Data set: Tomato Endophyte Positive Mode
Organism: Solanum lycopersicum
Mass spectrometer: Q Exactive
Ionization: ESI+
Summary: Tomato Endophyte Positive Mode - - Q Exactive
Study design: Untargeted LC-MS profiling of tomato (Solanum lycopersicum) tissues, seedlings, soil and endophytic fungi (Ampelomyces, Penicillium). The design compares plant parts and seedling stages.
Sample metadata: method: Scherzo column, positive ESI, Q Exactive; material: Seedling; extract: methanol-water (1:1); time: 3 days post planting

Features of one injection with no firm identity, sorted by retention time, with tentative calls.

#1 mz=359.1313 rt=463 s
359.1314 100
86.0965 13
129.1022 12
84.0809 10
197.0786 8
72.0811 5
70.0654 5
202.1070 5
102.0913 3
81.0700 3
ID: Mass differences fit C6H10O5 to 197.0786. Small ions: 129.1022 C6H13N2O+, 102.0913 C5H12NO+, 86.0965 C5H12N+, 84.0809 C5H10N+, 81.0700 C6H9+, 72.0811 C4H10N+, 70.0654 C4H8N+.

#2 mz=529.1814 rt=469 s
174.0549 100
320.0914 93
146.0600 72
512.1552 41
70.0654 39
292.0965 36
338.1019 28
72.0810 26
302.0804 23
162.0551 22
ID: Mass differences fit NH3 to 512.1552. Formula candidates: C26H29N2O10+ 0.77; C18H33N4O12S+ 0.18. Under C26H29N2O10+: fragments: 512.1552 C26H26NO10+, 338.1019 C19H16NO5+, 320.0914 C19H14NO4+, 302.0804 C19H12NO3+, 292.0965 C18H14NO3+, 174.0549 C10H8NO2+, 162.0551 C9H8NO2+, 146.0600 C9H8NO+, 72.0810 C4H10N+, 70.0654 C4H8N+.

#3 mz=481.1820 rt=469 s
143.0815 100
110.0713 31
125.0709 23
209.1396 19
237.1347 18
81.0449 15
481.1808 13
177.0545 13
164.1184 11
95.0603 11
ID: Small ions: 164.1184 C9H14N3+, 143.0815 C6H11N2O2+, 125.0709 C6H9N2O+, 110.0713 C5H8N3+, 95.0603 C5H7N2+, 81.0449 C4H5N2+.

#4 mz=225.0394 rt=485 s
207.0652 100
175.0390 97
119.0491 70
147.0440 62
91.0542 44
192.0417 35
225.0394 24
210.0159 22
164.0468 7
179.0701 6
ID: Composition C10H9O6+; not identified further. A better scan would help confirm this.

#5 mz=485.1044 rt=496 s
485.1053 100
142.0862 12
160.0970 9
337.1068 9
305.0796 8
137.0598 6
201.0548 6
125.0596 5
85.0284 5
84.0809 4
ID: Small ions: 160.0970 C7H14NO3+, 142.0862 C7H12NO2+, 125.0596 C7H9O2+, 85.0284 C4H5O2+, 84.0809 C5H10N+.

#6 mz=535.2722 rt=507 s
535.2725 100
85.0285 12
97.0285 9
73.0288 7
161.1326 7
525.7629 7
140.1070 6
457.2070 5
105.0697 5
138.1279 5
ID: Small ions: 161.1326 C12H17+, 140.1070 C8H14NO+, 138.1279 C9H16N+, 105.0697 C8H9+, 97.0285 C5H5O2+, 85.0285 C4H5O2+, 73.0288 C3H5O2+.

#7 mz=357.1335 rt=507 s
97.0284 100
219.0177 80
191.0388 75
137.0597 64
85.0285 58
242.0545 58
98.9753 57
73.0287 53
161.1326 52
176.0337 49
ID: Composition C20H21O6+; not identified further. A better scan would help confirm this. Some main peaks are unassigned, so the spectrum may be mixed.

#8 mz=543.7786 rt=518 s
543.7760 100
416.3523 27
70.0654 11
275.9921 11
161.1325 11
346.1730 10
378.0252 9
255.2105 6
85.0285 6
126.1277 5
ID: Small ions: 161.1325 C12H17+, 126.1277 C8H16N+, 85.0285 C4H5O2+, 70.0654 C4H8N+.

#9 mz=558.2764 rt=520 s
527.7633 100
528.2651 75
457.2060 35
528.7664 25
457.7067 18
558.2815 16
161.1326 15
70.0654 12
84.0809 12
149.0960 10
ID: Mass differences fit CH2O to 528.2651. Small ions: 161.1326 C12H17+, 149.0960 C10H13O+, 84.0809 C5H10N+, 70.0654 C4H8N+.

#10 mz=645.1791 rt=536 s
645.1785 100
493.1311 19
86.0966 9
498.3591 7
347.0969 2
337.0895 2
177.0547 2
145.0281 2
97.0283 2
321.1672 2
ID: Small ions: 97.0283 C5H5O2+, 86.0966 C5H12N+.

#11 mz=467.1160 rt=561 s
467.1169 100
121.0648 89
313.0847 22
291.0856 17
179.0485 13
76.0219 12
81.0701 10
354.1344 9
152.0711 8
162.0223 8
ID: Mass differences fit C6H8O6 to 291.0856. Small ions: 152.0711 C8H10NO2+, 121.0648 C8H9O+, 81.0701 C6H9+.

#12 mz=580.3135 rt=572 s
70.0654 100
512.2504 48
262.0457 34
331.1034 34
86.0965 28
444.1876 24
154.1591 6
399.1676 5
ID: Mass differences fit C5H8 to 512.2504. Small ions: 154.1591 C10H20N+, 86.0965 C5H12N+, 70.0654 C4H8N+.

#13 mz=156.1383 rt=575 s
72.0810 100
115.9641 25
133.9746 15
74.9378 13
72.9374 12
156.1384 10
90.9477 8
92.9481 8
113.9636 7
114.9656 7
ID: C9H18NO+; most likely C9H17NO as [M+H]+. No structure assigned. (p = 0.82).
Fragment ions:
  72.0810: C4H10N+ loss of C5H8O
  156.1384: C9H18NO+ (precursor)

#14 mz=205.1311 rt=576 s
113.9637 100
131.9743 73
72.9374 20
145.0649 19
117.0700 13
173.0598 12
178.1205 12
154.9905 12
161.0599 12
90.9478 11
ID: Tentative composition C10H18N2NaO+. Some main peaks are unassigned, so the spectrum may be mixed.

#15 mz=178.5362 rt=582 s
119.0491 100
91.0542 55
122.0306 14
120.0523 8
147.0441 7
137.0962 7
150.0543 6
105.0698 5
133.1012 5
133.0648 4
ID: Unassigned.

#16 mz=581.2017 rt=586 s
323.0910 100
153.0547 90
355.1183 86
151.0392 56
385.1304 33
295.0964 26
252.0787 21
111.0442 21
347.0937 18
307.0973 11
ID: Tentative composition C31H33O11+. (p = 0.79).
Fragment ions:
  111.0442: C6H7O2+
  151.0392: C8H7O3+
  153.0547: C8H9O3+
  252.0787: C16H12O3+•
  295.0964: C18H15O4+
  307.0973: C19H15O4+
  323.0910: C19H15O5+
  355.1183: C20H19O6+

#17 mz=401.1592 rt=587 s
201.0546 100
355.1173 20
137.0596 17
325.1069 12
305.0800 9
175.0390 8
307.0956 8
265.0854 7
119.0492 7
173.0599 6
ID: [M+H]+ of C22H24O7; a weak lead is CCOC(=O)C=Cc1cc(OC)c2c(c1)C(CO)C(c1ccc(O)c(OC)c1)O2 or something close to it. (p = 0.51).
Fragment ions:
  119.0492: C8H7O+
  137.0596: C8H9O2+
  173.0599: C11H9O2+
  175.0390: C10H7O3+
  201.0546: C12H9O3+
  265.0854: C17H13O3+
  305.0800: C19H13O4+ loss of C3H12O3
  307.0956: C19H15O4+ loss of C3H10O3
  325.1069: C19H17O5+ loss of C3H8O2
  355.1173: C20H19O6+ loss of C2H6O
Possible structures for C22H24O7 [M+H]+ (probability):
  CCOC(=O)C=Cc1cc(OC)c2c(c1)C(CO)C(c1ccc(O)c(OC)c1)O2 0.40
  not listed 0.60

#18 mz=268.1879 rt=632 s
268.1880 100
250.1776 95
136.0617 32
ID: Mass differences fit H2O to 250.1776. Small ions: 136.0617 C5H6N5+.

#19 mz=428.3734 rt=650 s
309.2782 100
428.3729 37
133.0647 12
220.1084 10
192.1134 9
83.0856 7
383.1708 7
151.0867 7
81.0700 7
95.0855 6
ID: C25H50NO4+; most likely C25H50NO4 as [M]+. No structure assigned. (p = 0.78).
Fragment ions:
  81.0700: C6H9+
  83.0856: C6H11+
  95.0855: C7H11+
  133.0647: C9H9O+
  309.2782: C20H37O2+
  428.3729: C25H50NO4+ (precursor)
Possible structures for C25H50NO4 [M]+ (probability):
  CCCCCCCCC=CCCCCCCCC(=O)OCC[N+](C)(CCO)CCO 0.25
  CCCCCCCCC=CCCCCCCCC(=O)OCC[N+](C)(C)CC(O)CO 0.05
  not listed 0.70

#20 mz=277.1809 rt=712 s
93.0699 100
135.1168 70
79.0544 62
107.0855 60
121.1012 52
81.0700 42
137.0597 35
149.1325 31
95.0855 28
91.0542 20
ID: Tentative composition C17H25O3+. (p = 0.79).
Fragment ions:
  79.0544: C6H7+
  81.0700: C6H9+
  91.0542: C7H7+
  93.0699: C7H9+
  95.0855: C7H11+
  107.0855: C8H11+
  121.1012: C9H13+
  135.1168: C10H15+
  137.0597: C8H9O2+
  149.1325: C11H17+

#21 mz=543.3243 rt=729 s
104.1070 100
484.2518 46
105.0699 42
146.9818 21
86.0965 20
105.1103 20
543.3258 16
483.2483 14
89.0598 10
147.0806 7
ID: Probably LPC 18:2, C26H50NO7P, as [M+Na]+. What was isolated is the M+1 isotope of that ion. (p = 0.86)

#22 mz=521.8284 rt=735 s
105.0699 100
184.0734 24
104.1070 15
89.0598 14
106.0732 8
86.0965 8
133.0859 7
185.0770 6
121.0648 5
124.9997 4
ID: Small ions: 133.0859 C6H13O3+, 105.0699 C8H9+, 104.1070 C5H14NO+, 89.0598 C4H9O2+, 86.0965 C5H12N+.

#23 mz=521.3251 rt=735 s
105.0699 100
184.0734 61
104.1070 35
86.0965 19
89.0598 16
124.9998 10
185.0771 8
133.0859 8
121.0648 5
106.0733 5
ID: Small ions: 133.0859 C6H13O3+, 105.0699 C8H9+, 104.1070 C5H14NO+, 89.0598 C4H9O2+, 86.0965 C5H12N+.

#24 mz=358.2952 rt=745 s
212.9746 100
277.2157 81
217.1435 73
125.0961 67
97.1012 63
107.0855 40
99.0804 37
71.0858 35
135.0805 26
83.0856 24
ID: Tentative composition C20H40NO4+. (p = 0.56).
Fragment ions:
  71.0858: C5H11+
  83.0856: C6H11+
  97.1012: C7H13+
  99.0804: C6H11O+
  107.0855: C8H11+
  125.0961: C8H13O+
  135.0805: C9H11O+
  217.1435: C11H21O4+
  277.2157: C18H29O2+ loss of C2H11NO2

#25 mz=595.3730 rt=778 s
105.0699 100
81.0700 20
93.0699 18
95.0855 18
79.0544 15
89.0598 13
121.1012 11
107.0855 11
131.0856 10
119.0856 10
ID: Small ions: 131.0856 C10H11+, 121.1012 C9H13+, 119.0856 C9H11+, 107.0855 C8H11+, 105.0699 C8H9+, 95.0855 C7H11+, 93.0699 C7H9+, 89.0598 C4H9O2+, 81.0700 C6H9+, 79.0544 C6H7+. Formula candidates: C35H51N2O6+ 0.30.

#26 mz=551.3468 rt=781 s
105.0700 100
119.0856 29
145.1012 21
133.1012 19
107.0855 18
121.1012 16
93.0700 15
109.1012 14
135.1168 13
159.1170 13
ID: Small ions: 159.1170 C12H15+, 145.1012 C11H13+, 135.1168 C10H15+, 133.1012 C10H13+, 121.1012 C9H13+, 119.0856 C9H11+, 109.1012 C8H13+, 107.0855 C8H11+, 105.0700 C8H9+, 93.0700 C7H9+. Formula candidates: C33H47N2O5+ 0.30.

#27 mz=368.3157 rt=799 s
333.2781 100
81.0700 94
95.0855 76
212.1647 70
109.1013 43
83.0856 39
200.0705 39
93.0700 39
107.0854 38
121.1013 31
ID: Tentatively the lipid FA 20:1 amide of glycine (C22H41NO3, [M+H]+). (p = 0.53).
Fragment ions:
  81.0700: C6H9+
  83.0856: C6H11+
  93.0700: C7H9+
  95.0855: C7H11+
  107.0854: C8H11+
  109.1013: C8H13+
  121.1013: C9H13+
  212.1647: C12H22NO2+
  333.2781: C22H37O2+ loss of H2O + NH3

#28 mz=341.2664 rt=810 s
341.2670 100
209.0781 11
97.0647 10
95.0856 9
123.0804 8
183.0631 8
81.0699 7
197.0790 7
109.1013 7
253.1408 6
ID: Composition C18H38NaO4+; not identified further. Another ion of the same compound would help confirm this. (p = 0.93).
Fragment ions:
  81.0699: C6H9+
  95.0856: C7H11+
  97.0647: C6H9O+
  109.1013: C8H13+
  123.0804: C8H11O+
  341.2670: C18H38NaO4+ (precursor)

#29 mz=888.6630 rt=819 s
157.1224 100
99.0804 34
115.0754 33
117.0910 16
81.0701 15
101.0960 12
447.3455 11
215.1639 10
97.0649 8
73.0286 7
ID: Small ions: 157.1224 C9H17O2+, 117.0910 C6H13O2+, 115.0754 C6H11O2+, 101.0960 C6H13O+, 99.0804 C6H11O+, 97.0649 C6H9O+, 81.0701 C6H9+, 73.0286 C3H5O2+.

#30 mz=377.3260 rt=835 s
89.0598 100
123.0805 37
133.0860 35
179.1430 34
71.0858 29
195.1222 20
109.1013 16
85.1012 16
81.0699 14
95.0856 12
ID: [M+H]+ of C21H44O5; a weak lead is 2-[2-[2-(2-tridecoxyethoxy)ethoxy]ethoxy]ethanol, CCCCCCCCCCCCCOCCOCCOCCOCCO or something close to it. Class: Organooxygen compounds. (p = 0.57).
Fragment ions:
  71.0858: C5H11+
  81.0699: C6H9+
  85.1012: C6H13+
  95.0856: C7H11+
  109.1013: C8H13+
  123.0805: C8H11O+
  179.1430: C12H19O+
  195.1222: C8H19O5+
Possible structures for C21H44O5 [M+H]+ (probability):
  2-[2-[2-(2-tridecoxyethoxy)ethoxy]ethoxy]ethanol, CCCCCCCCCCCCCOCCOCCOCCOCCO 0.57
  not listed 0.43

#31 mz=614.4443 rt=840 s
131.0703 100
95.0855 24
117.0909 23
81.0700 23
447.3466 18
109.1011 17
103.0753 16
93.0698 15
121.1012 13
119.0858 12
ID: Small ions: 131.0703 C6H11O3+, 121.1012 C9H13+, 119.0858 C9H11+, 117.0909 C6H13O2+, 109.1011 C8H13+, 103.0753 C5H11O2+, 95.0855 C7H11+, 93.0698 C7H9+, 81.0700 C6H9+. Formula candidates: C34H64NO6S+ 0.19.

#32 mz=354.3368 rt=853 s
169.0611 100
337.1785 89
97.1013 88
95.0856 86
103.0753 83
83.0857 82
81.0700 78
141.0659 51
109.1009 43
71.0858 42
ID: Composition C22H44NO2+; not identified further. A better scan would help confirm this. (p = 0.98).
Fragment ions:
  71.0858: C5H11+
  81.0700: C6H9+
  83.0857: C6H11+
  95.0856: C7H11+
  97.1013: C7H13+
  103.0753: C5H11O2+
  109.1009: C8H13+

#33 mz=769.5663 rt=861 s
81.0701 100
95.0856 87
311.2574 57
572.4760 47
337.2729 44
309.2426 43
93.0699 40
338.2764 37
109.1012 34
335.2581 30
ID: Small ions: 109.1012 C8H13+, 95.0856 C7H11+, 93.0699 C7H9+, 81.0701 C6H9+.

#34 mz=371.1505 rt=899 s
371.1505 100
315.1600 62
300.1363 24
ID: Formula candidates: C22H19N4O2+ 0.24.
